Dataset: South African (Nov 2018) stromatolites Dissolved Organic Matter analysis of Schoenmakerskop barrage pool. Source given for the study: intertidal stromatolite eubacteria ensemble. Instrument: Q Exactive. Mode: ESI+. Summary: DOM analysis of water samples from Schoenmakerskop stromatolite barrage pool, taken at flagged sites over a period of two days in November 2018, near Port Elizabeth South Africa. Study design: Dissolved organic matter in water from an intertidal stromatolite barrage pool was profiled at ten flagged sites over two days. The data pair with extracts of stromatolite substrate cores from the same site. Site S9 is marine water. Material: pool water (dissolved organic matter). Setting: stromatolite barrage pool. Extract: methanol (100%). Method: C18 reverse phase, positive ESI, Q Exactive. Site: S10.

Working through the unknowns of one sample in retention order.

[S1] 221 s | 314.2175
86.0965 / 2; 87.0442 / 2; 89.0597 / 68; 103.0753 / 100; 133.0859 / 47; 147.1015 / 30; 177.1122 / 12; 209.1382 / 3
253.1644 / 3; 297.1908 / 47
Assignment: [M+NH4]+ of C13H28O7, probably hexaethylene glycol monomethyl ether, COCCOCCOCCOCCOCCOCCO. Likely class: Organooxygen compounds. Confidence 0.80.
Assigned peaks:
- 297.1908 C13H29O7+
- 147.1015 C7H15O3+ (piece *CCOCCOCCOC)
- 133.0859 C6H13O3+
- 103.0753 C5H11O2+ (piece *CCOCCOC)
- 89.0597 C4H9O2+
Possible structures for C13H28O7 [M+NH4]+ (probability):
- hexaethylene glycol monomethyl ether, COCCOCCOCCOCCOCCOCCO: 0.80
- something else: 0.20

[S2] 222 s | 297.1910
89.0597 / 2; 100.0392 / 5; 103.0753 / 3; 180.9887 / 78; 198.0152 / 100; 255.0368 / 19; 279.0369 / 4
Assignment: Ion formula probably C13H29O7+. Much of the strong signal is not assigned to this ion.

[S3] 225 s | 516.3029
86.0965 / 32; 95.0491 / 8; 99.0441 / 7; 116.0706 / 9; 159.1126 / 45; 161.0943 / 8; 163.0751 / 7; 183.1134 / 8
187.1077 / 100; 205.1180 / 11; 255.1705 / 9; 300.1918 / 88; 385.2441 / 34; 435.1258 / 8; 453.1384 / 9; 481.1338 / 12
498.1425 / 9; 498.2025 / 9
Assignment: Ion formula probably C23H42N5O8+. Confidence 0.81.
Assigned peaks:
- 385.2441 C18H33N4O5+
- 300.1918 C14H26N3O4+
- 255.1705 C13H23N2O3+
- 205.1180 C8H17N2O4+
- 187.1077 C8H15N2O3+
- 183.1134 C9H15N2O2+
- 163.0751 C10H11O2+
- 159.1126 C7H15N2O2+
- 116.0706 C5H10NO2+
- 99.0441 C5H7O2+
- 95.0491 C6H7O+
- 86.0965 C5H12N+
